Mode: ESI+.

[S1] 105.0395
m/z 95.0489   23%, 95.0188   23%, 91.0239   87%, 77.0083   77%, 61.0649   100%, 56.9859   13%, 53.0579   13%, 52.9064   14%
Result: Neutral losses: C2H4 to 77.0083. tR 24.4 min.

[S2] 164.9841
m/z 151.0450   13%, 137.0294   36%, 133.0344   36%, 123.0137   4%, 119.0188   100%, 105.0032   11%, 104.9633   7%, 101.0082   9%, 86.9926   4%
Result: Likely inorganic or metal-containing ion. A better scan would help confirm this. Estimated probability 0.78. tR 24.4 min.

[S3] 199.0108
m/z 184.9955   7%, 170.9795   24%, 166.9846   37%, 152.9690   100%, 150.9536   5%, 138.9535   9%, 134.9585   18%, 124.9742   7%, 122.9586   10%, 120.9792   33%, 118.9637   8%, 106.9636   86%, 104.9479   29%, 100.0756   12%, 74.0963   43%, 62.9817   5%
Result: Likely inorganic or metal-containing ion. Estimated probability 0.80. tR 24.4 min.

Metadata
MS platform: Q Exactive HF
Study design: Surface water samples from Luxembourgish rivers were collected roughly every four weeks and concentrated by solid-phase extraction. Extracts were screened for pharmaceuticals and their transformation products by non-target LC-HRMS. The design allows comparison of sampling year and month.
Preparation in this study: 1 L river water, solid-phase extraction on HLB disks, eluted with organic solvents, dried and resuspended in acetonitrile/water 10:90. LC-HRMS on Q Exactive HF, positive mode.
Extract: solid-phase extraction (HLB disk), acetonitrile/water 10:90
Method: LC-HRMS Q Exactive HF, positive mode
Material: river surface water
Setting: river, Luxembourg monitoring
Project: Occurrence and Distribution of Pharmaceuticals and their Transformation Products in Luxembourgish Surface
